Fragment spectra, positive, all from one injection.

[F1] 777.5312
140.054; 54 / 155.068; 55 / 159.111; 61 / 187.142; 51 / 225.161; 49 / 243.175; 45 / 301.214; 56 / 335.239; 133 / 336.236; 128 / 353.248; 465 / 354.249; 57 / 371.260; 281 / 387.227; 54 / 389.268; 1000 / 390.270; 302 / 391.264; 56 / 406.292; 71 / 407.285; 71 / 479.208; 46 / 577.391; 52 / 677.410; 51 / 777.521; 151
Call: Ion formula probably C48H73O8+. Class: Steroids and steroid derivatives. Confidence 0.89. RT = 5.3 min.
Peak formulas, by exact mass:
  m/z 353.248 C24H33O2+
  m/z 389.268 C24H37O4+
  m/z 391.264 C27H35O2+
  m/z 479.208 C28H31O7+
  m/z 577.391 C37H53O5+
  m/z 777.521 C48H73O8+ (precursor)

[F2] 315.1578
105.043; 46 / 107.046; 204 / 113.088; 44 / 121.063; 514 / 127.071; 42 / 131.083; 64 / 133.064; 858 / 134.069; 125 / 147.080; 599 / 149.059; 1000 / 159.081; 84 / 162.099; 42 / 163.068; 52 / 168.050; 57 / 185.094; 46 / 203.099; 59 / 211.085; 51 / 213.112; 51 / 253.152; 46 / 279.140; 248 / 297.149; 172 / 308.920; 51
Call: Ion formula probably C19H23O4+. This spectrum alone may not be enough to confirm it. RT = 4.1 min

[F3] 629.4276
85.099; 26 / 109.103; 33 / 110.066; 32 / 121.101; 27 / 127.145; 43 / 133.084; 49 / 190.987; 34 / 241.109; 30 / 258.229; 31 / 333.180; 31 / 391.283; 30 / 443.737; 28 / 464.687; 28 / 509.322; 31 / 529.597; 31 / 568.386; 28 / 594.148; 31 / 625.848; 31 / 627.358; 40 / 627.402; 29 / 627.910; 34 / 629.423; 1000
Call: Ion formula probably C34H61O10+. A better scan would help confirm this. RT = 6.8 min

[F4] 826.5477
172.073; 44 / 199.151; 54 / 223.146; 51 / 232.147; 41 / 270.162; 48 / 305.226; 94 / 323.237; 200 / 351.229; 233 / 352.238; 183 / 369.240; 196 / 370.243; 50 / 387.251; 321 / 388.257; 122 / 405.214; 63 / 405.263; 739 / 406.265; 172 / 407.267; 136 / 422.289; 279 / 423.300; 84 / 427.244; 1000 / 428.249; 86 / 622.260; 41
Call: Ion formula probably C48H76NO10+. This ion alone may not settle the call. Confidence 0.80. RT = 4.3 min.
Peak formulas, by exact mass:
  m/z 305.226 C23H29+
  m/z 323.237 C23H31O+
  m/z 352.238 C24H32O2+•
  m/z 369.240 C24H33O3+
  m/z 387.251 C24H35O4+
  m/z 405.263 C24H37O5+
  m/z 422.289 C24H40NO5+

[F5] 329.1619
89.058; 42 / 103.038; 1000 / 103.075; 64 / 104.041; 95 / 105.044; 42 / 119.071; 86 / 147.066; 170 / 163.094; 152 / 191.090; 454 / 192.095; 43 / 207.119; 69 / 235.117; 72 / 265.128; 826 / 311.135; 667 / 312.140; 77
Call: Low-mass fragments fit 119.071 C5H11O3+, 103.038 C4H7O3+. Formula: undetermined. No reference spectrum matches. RT = 2.5 min

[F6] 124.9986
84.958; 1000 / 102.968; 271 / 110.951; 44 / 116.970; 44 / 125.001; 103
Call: Reads as inorganic or metal-containing ion. Confidence 0.65. RT = 0.9 min

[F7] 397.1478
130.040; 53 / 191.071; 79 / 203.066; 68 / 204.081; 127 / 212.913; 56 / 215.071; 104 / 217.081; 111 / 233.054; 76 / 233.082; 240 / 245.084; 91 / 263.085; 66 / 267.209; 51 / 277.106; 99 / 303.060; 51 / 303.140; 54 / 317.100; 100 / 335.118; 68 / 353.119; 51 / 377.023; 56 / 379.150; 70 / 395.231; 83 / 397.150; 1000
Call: Ion formula probably C19H25O9+. A better scan would help confirm this. RT = 2.5 min

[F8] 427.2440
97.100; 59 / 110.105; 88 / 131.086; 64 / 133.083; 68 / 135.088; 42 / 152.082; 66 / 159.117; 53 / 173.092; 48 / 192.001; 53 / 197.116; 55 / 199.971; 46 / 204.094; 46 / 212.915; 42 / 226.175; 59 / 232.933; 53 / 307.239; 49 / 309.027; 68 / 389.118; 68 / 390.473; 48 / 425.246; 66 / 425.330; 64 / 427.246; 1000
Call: Ion formula probably C24H36NaO5+. This ion alone may not settle the call. RT = 4.5 min

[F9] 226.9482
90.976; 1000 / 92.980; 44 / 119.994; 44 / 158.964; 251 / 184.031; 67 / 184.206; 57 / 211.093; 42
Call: Reads as inorganic or metal-containing ion. A better scan would help confirm this. Confidence 0.78. RT = 10.5 min

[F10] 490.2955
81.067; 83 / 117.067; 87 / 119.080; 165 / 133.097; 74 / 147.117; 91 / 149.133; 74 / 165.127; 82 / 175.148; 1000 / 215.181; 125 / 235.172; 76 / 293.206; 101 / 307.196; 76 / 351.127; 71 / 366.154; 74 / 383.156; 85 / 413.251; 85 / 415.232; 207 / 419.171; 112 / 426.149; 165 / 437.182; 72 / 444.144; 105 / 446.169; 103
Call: Ion formula probably C28H44NO4S+. A better scan would help confirm this. RT = 5.5 min

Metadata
Sample origin: Homo sapiens
MS platform: maXis impact HD
Sample: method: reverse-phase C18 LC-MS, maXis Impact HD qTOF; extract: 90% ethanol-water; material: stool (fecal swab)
Project: American Gut Phase 1 - Metabolomics
Accession: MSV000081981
